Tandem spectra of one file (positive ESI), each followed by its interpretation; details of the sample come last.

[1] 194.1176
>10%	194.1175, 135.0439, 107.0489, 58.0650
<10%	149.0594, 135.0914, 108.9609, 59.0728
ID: Ion C11H16NO2+, likely [M]+ of C11H16NO2; structure open. Confidence 0.88. RT 560 s.
Peak formulas, by exact mass: m/z 194.1175 C11H16NO2+ (precursor); m/z 135.0439 C8H7O2+ (loss of C3H9N); m/z 107.0489 C7H7O+ (loss of C4H9NO); m/z 58.0650 C3H8N+
Chance of each structure for C11H16NO2 [M]+: (4-carboxyphenyl)methyl-trimethylazanium, C[N+](C)(C)Cc1ccc(C(=O)O)cc1, p=57%; (3-carboxyphenyl)methyl-trimethylazanium, C[N+](C)(C)Cc1cccc(C(=O)O)c1, p=6%; not listed, p=37%

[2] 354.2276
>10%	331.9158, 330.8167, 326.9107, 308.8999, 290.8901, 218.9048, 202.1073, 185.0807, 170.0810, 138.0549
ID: Best ion formula, uncertain: C19H32NO5+. The call may need more than this one scan. Some main peaks are unassigned, so the spectrum may be mixed. RT 551 s.

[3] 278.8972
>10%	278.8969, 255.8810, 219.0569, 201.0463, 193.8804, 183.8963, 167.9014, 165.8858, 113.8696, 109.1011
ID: Likely inorganic or metal-containing ion. Confidence 0.80. RT 540 s.

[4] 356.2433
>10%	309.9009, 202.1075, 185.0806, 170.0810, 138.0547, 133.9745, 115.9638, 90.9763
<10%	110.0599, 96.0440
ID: Best ion formula, uncertain: C19H34NO5+. Another ion of the same compound would help confirm this. Confidence 0.84. RT 570 s.
Peak formulas, by exact mass: m/z 202.1075 C9H16NO4+; m/z 185.0806 C9H13O4+; m/z 170.0810 C8H12NO3+; m/z 138.0547 C7H8NO2+; m/z 110.0599 C6H8NO+; m/z 96.0440 C5H6NO+

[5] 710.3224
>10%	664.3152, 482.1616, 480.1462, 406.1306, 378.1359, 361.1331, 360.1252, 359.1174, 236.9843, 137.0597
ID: Losses from the precursor: CH2O2 to 664.3152. By mass alone: 137.0597 C8H9O2+. No formula scored well. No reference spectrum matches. RT 534 s.

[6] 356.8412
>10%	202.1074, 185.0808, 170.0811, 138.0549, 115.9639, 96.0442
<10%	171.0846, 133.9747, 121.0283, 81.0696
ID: Likely inorganic or metal-containing ion. This scan alone may not settle the call. Confidence 0.78. RT 570 s.

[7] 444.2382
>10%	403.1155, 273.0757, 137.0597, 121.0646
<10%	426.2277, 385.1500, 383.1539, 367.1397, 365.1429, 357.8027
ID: Best ion formula, uncertain: C25H34NO6+. Confidence 0.63. RT 554 s.
Peak formulas, by exact mass: m/z 426.2277 C25H32NO5+ (loss of H2O); m/z 273.0757 C15H13O5+; m/z 137.0597 C8H9O2+; m/z 121.0646 C8H9O+

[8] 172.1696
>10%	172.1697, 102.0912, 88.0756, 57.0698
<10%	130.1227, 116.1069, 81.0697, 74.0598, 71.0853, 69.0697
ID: [M+H]+ of C10H21NO, probably Decanamide, CCCCCCCCCC(N)=O. Class: Fatty Acyls. Confidence 0.74. RT 554 s.
Peak formulas, by exact mass: m/z 172.1697 C10H22NO+ (precursor); m/z 130.1227 C7H16NO+ (loss of C3H6); m/z 116.1069 C6H14NO+ (loss of C4H8); m/z 102.0912 C5H12NO+ (loss of C5H10); m/z 88.0756 C4H10NO+ (loss of C6H12); m/z 81.0697 C6H9+ (loss of C4H13NO); m/z 74.0598 C3H8NO+ (loss of C7H14); m/z 71.0853 C5H11+; m/z 69.0697 C5H9+; m/z 57.0698 C4H9+
Chance of each structure for C10H21NO [M+H]+: Decanamide, CCCCCCCCCC(N)=O, p=74%; not listed, p=26%

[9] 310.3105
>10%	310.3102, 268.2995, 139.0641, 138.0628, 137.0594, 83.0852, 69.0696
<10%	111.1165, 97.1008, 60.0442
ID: Ion formula C20H40NO+; adduct and structure open. This scan alone may not settle the call. Some main peaks are unassigned, so the spectrum may be mixed. RT 552 s.

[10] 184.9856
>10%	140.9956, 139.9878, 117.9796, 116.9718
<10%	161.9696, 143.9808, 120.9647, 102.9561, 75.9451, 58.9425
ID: Likely inorganic or metal-containing ion. Confidence 0.80. RT 574 s.

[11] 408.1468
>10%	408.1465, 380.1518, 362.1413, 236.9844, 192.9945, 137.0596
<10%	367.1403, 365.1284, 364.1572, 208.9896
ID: Losses from the precursor: CO to 380.1518, CH2O2 to 362.1413. By mass alone: 137.0596 C8H9O2+. Ranked ion formulas (unconfirmed): C20H26NO6S+, score 0.11. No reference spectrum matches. RT 555 s.

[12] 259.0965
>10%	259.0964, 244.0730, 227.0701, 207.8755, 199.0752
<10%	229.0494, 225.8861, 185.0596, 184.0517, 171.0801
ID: Ion C15H15O4+, likely [M+H]+ of C15H14O4; structure open. Confidence 0.76. RT 568 s.
Peak formulas, by exact mass: m/z 259.0964 C15H15O4+ (precursor); m/z 244.0730 C14H12O4+•; m/z 229.0494 C13H9O4+ (loss of C2H6); m/z 227.0701 C14H11O3+ (loss of CH4O); m/z 199.0752 C13H11O2+ (loss of C2H4O2); m/z 185.0596 C12H9O2+ (loss of C3H6O2); m/z 184.0517 C12H8O2+•; m/z 171.0801 C12H11O+ (loss of C3H4O3)

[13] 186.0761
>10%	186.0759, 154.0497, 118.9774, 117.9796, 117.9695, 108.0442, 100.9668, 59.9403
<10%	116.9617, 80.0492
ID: Ion C8H12NO4+, likely [M+H]+ of C8H11NO4; structure open. Confidence 0.81. RT 552 s.
Peak formulas, by exact mass: m/z 186.0759 C8H12NO4+ (precursor); m/z 154.0497 C7H8NO3+ (loss of CH4O); m/z 108.0442 C6H6NO+ (loss of C2H6O3); m/z 80.0492 C5H6N+

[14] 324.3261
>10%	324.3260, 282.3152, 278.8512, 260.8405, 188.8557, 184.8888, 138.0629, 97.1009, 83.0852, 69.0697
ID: Ion formula C21H42NO+; adduct and structure open. RT 572 s.

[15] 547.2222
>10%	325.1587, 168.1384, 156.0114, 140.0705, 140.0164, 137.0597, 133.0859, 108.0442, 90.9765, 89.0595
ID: By mass alone: 168.1384 C10H18NO+, 140.0705 C7H10NO2+, 137.0597 C8H9O2+, 133.0859 C6H13O3+, 108.0442 C6H6NO+, 89.0595 C4H9O2+. Ranked ion formulas (unconfirmed): C26H35N4O7S+, score 0.11. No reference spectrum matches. RT 550 s.

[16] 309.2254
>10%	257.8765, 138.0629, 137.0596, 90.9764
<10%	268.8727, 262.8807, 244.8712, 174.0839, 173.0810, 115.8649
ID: Best ion formula, uncertain: C18H30NO3+. What was isolated is the M+1 isotope of that ion. RT 562 s.

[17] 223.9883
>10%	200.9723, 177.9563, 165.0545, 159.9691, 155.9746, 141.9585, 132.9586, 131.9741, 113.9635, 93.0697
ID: Likely inorganic or metal-containing ion. Confidence 0.80. RT 575 s.

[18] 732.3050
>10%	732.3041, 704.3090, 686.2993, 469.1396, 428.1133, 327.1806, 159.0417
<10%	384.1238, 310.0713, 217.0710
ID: Losses from the precursor: CO to 704.3090, CH2O2 to 686.2993. No formula scored well. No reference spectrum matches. RT 534 s.

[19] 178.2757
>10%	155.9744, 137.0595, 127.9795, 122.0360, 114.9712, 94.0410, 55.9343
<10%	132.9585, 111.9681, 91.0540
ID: No formula scored well. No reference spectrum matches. RT 556 s.

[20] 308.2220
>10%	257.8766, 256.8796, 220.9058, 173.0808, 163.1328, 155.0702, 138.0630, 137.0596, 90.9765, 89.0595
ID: Ion formula C18H30NO3+; adduct and structure open. Some main peaks are unassigned, so the spectrum may be mixed. RT 548 s.

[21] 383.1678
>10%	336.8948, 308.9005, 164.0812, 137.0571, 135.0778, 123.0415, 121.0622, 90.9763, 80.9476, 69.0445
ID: By mass alone: 164.0812 C8H10N3O+, 69.0445 C3H5N2+. No formula scored well. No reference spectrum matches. RT 563 s.

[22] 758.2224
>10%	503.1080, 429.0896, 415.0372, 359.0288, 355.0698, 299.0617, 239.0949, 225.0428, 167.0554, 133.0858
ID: By mass alone: 133.0858 C6H13O3+. No formula scored well. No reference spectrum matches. RT 541 s.

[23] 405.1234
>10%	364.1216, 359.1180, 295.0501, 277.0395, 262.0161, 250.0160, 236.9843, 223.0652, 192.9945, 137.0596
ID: Losses from the precursor: CH2O2 to 359.1180. By mass alone: 137.0596 C8H9O2+. No formula scored well. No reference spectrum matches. RT 533 s.

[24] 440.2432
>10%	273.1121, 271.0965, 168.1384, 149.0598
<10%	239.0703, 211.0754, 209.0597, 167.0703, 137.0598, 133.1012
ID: Ion C26H34NO5+, likely [M+H]+ of C26H33NO5; structure open. Confidence 0.85. RT 554 s.
Peak formulas, by exact mass: m/z 273.1121 C16H17O4+; m/z 271.0965 C16H15O4+; m/z 239.0703 C15H11O3+; m/z 209.0597 C14H9O2+; m/z 168.1384 C10H18NO+; m/z 167.0703 C9H11O3+; m/z 149.0598 C9H9O2+; m/z 137.0598 C8H9O2+; m/z 133.1012 C10H13+

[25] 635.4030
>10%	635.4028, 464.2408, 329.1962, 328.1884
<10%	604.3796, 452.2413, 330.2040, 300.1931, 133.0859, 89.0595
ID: By mass alone: 89.0595 C4H9O2+. Ranked ion formulas (unconfirmed): C36H56N2NaO6+, score 0.15. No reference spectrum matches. RT 555 s.

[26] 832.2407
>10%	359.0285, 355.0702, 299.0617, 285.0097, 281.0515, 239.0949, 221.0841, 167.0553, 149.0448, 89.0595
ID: By mass alone: 89.0595 C4H9O2+. No formula scored well. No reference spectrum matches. RT 565 s.

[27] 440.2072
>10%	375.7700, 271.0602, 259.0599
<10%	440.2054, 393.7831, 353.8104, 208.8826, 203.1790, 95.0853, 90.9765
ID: Best ion formula, uncertain: C25H30NO6+. Confidence 0.58. RT 538 s.
Peak formulas, by exact mass: m/z 440.2054 C25H30NO6+ (precursor); m/z 271.0602 C15H11O5+; m/z 259.0599 C14H11O5+; m/z 203.1790 C15H23+; m/z 95.0853 C7H11+
Chance of each structure for C25H26O6 [M+NH4]+: CC(=CCOc1cc(O)c2c(c1)C(=O)c1cc(C)cc(O)c1C2=O)CCC1OC1(C)C, p=10%; not listed, p=90%

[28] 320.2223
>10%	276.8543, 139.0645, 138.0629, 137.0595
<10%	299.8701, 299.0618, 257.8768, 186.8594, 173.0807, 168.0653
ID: Best ion formula, uncertain: C19H30NO3+. Some main peaks are unassigned, so the spectrum may be mixed. RT 559 s.

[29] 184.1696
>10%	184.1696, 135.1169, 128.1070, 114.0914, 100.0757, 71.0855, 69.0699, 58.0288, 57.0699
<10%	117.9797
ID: Likely the lipid FA 10:1 amide of methylamine (C11H21NO, [M+H]+). Confidence 0.73. RT 554 s.
Peak formulas, by exact mass: m/z 184.1696 C11H22NO+ (precursor); m/z 135.1169 C10H15+ (loss of CH7NO); m/z 128.1070 C7H14NO+ (loss of C4H8); m/z 114.0914 C6H12NO+ (loss of C5H10); m/z 100.0757 C5H10NO+ (loss of C6H12); m/z 71.0855 C5H11+; m/z 69.0699 C5H9+; m/z 58.0288 C2H4NO+; m/z 57.0699 C4H9+

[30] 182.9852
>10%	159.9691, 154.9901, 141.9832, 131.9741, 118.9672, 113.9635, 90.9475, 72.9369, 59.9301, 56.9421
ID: Likely inorganic or metal-containing ion. Confidence 0.80. RT 576 s.

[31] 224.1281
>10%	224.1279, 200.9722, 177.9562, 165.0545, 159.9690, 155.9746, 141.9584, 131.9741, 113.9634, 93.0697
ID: Best ion formula, uncertain: C12H18NO3+. This scan alone may not settle the call. Some main peaks are unassigned, so the spectrum may be mixed. RT 571 s.

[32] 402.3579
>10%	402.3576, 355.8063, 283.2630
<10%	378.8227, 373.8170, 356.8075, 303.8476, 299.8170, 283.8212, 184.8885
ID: Best ion formula, uncertain: C23H48NO4+. Confidence 0.60. RT 542 s.
Peak formulas, by exact mass: m/z 402.3576 C23H48NO4+ (precursor); m/z 283.2630 C18H35O2+

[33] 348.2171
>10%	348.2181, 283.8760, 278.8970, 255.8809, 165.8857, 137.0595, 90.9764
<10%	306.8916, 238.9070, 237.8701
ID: Best ion formula, uncertain: C20H30NO4+. Some main peaks are unassigned, so the spectrum may be mixed. RT 571 s.

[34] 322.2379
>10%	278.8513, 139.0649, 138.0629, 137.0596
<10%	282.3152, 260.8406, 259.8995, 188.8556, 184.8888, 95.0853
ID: Ion formula C19H32NO3+; adduct and structure open. Some main peaks are unassigned, so the spectrum may be mixed. RT 579 s.

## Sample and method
Mass spectrometer: Orbitrap Fusion Lumos
Preparation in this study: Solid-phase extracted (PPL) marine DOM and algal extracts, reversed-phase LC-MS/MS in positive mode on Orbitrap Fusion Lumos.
Sample: run type: pooled QC; method: positive mode, MS2, Orbitrap Fusion Lumos
Data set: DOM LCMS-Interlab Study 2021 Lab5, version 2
